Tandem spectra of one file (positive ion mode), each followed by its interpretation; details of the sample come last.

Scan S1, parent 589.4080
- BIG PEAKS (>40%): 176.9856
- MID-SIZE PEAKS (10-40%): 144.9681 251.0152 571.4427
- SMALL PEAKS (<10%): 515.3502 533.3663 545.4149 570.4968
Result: Ion formula probably C30H62KO8+. This ion alone may not settle the call. Some main peaks are unassigned, so the spectrum may be mixed. RT = 11.0 min

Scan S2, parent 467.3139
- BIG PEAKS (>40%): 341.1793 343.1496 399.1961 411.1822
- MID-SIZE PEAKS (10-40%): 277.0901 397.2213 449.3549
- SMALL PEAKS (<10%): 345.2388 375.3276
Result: Ion formula probably C30H43O4+. A better scan would help confirm this. Some main peaks are unassigned, so the spectrum may be mixed. RT = 11.2 min

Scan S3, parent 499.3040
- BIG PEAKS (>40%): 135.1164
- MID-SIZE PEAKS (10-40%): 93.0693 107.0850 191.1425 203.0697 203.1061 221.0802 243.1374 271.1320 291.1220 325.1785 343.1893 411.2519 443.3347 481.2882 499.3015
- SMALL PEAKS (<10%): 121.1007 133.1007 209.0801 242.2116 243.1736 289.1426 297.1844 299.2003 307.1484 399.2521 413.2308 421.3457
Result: Ion C30H43O6+, likely [M+H]+ of C30H42O6; structure open. (p = 0.88). RT = 11.2 min.
Annotated peaks: 93.0693 = C7H9+; 107.0850 = C8H11+; 121.1007 = C9H13+; 133.1007 = C10H13+; 135.1164 = C10H15+; 191.1425 = C13H19O+; 203.0697 = C12H11O3+; 203.1061 = C13H15O2+; 209.0801 = C11H13O4+; 221.0802 = C12H13O4+; 243.1374 = C16H19O2+; 243.1736 = C17H23O+; 271.1320 = C17H19O3+; 289.1426 = C17H21O4+; 291.1220 = C16H19O5+; 297.1844 = C20H25O2+; 299.2003 = C20H27O2+; 325.1785 = C21H25O3+; 343.1893 = C21H27O4+; 399.2521 = C25H35O4+; 411.2519 = C26H35O4+ (loss of C4H8O2); 413.2308 = C25H33O5+ (loss of C5H10O); 499.3015 = C30H43O6+ (precursor)

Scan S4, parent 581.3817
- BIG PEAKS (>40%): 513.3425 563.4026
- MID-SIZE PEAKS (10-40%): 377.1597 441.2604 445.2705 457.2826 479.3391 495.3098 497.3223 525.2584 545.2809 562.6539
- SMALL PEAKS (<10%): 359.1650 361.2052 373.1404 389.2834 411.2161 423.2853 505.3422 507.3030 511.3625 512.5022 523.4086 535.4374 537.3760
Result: Ion formula probably C36H53O6+. A better scan would help confirm this. Some main peaks are unassigned, so the spectrum may be mixed. RT = 11.0 min

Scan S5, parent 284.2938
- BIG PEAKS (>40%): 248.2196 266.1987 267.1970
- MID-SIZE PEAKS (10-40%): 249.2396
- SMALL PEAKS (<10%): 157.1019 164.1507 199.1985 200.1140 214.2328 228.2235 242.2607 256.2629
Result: Ion formula probably C18H38NO+. Some main peaks are unassigned, so the spectrum may be mixed. RT = 11.2 min

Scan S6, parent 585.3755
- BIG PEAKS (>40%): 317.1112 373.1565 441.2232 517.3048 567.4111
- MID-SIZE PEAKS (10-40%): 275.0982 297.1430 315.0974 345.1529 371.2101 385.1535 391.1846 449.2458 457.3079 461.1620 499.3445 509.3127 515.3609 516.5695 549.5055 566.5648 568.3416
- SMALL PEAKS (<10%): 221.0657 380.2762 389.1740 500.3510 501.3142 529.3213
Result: Ion formula probably C35H53O7+. A better scan would help confirm this. Some main peaks are unassigned, so the spectrum may be mixed. RT = 10.9 min

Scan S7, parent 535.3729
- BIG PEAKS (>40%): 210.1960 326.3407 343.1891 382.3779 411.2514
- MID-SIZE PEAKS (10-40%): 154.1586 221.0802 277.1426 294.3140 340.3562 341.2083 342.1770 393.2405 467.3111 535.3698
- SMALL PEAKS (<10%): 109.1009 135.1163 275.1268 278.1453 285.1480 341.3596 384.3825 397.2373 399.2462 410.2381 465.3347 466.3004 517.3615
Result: Neutral losses: C5H8 to 467.3111. By mass alone: 154.1586 C10H20N+, 135.1163 C10H15+. RT = 11.1 min

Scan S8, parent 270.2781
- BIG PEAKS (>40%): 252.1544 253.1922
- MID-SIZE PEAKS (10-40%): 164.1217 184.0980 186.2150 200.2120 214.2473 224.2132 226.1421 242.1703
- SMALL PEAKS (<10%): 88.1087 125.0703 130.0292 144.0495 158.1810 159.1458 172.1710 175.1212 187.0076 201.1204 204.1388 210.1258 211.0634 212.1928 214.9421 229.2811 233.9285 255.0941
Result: Ion formula probably C17H36NO+. Some main peaks are unassigned, so the spectrum may be mixed. RT = 11.2 min

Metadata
Source given for the study: soil microbial community
Acquired on: LTQ Orbitrap Velos Pro
Study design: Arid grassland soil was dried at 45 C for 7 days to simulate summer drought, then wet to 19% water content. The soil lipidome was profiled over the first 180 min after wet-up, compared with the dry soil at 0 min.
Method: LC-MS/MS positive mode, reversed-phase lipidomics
Material: arid grassland soil
Treatment: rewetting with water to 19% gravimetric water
Time: 20 min after wet-up
Study: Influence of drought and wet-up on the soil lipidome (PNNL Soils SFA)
